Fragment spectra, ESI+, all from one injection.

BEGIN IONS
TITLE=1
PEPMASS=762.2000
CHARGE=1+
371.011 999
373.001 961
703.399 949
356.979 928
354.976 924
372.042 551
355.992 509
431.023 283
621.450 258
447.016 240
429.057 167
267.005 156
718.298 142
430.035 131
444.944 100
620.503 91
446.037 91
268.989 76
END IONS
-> Likely siloxane background ion. A better scan would help confirm this. It comes off at 17.9 min.

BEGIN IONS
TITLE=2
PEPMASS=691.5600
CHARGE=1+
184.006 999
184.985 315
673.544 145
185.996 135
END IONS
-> Likely inorganic or metal-containing ion. A better scan would help confirm this. It comes off at 17.3 min.

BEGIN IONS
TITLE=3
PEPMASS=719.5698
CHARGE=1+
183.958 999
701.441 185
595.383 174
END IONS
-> Tentative composition C39H80N2O7P+. A better scan would help confirm this. Some main peaks are unassigned, so the spectrum may be mixed. It comes off at 17.5 min.

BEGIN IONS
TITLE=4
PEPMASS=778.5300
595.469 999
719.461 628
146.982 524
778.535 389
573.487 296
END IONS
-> Tentative composition C42H78NNaO8P+. Class: Glycerophospholipids. It comes off at 17.5 min.
Peaks:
- 146.982: C2H5NaO4P+
- 573.487: C37H65O4+
- 719.461: C39H69NaO8P+ (loss of C3H9N)
- 778.535: C42H78NNaO8P+ precursor

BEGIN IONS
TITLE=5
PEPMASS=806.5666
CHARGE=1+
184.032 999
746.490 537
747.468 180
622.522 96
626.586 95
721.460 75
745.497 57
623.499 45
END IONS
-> Tentative composition C46H81NO8P+. A better scan would help confirm this. It comes off at 18.0 min.

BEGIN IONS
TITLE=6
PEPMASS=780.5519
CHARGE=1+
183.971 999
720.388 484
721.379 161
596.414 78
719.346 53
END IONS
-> Tentative composition C44H79NO8P+. Some main peaks are unassigned, so the spectrum may be mixed. It comes off at 17.2 min.

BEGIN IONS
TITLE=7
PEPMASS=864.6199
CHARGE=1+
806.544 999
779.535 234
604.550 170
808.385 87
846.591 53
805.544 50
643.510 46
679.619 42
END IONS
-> Tentative composition C46H90NO11S+. A better scan would help confirm this. It comes off at 17.3 min.
Peaks:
- 806.544: C42H80NO11S+ (loss of C4H10)

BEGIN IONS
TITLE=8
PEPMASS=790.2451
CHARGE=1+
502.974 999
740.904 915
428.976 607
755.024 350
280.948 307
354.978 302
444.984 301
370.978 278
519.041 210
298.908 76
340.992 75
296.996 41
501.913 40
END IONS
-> Likely siloxane background ion. A better scan would help confirm this. It comes off at 17.0 min.

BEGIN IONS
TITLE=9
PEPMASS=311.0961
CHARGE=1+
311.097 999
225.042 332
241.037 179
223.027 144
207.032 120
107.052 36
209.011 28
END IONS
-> Likely siloxane background ion. It comes off at 16.5 min.

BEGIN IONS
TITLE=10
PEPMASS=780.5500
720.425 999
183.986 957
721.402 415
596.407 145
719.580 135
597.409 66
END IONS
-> Tentative composition C44H79NO8P+. Some main peaks are unassigned, so the spectrum may be mixed. It comes off at 17.7 min.

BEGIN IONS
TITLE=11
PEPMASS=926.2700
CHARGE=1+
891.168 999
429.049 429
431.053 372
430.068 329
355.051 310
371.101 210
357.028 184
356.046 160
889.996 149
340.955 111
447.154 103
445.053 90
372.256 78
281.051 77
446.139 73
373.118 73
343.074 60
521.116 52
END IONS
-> Likely siloxane background ion. A better scan would help confirm this. It comes off at 17.4 min.

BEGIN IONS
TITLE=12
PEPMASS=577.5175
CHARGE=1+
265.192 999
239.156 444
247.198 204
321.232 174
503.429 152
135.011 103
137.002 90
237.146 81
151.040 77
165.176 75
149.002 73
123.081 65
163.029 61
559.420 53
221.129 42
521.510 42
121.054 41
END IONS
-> Ion formula C37H69O4+; adduct and structure open. A better scan would help confirm this. Some main peaks are unassigned, so the spectrum may be mixed. It comes off at 16.7 min.

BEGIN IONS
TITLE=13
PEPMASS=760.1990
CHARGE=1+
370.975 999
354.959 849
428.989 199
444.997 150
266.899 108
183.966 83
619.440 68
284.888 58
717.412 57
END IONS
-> Likely siloxane background ion. A better scan would help confirm this. It comes off at 17.8 min.

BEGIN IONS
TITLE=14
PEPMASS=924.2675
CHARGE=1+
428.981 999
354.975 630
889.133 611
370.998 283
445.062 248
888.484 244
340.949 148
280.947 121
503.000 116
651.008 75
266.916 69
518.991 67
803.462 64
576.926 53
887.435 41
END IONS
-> Likely siloxane background ion. A better scan would help confirm this. It comes off at 17.4 min.

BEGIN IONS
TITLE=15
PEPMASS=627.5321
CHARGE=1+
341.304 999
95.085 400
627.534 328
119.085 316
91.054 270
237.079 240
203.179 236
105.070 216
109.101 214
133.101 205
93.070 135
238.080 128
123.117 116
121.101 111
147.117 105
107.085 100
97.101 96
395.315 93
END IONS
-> Tentative composition C41H71O4+. It comes off at 17.2 min.
Peaks:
- 91.054: C7H7+
- 93.070: C7H9+
- 95.085: C7H11+
- 97.101: C7H13+
- 105.070: C8H9+
- 107.085: C8H11+
- 109.101: C8H13+
- 119.085: C9H11+
- 121.101: C9H13+
- 123.117: C9H15+
- 133.101: C10H13+
- 147.117: C11H15+
- 203.179: C15H23+
- 341.304: C21H41O3+
- 395.315: C24H43O4+
- 627.534: C41H71O4+ precursor

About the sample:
Organism: Homo sapiens
Instrument: LTQ Velos ETD
Method: LC-MS/MS lipidomics positive mode
Clinical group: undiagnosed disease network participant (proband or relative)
Material: blood plasma
Title: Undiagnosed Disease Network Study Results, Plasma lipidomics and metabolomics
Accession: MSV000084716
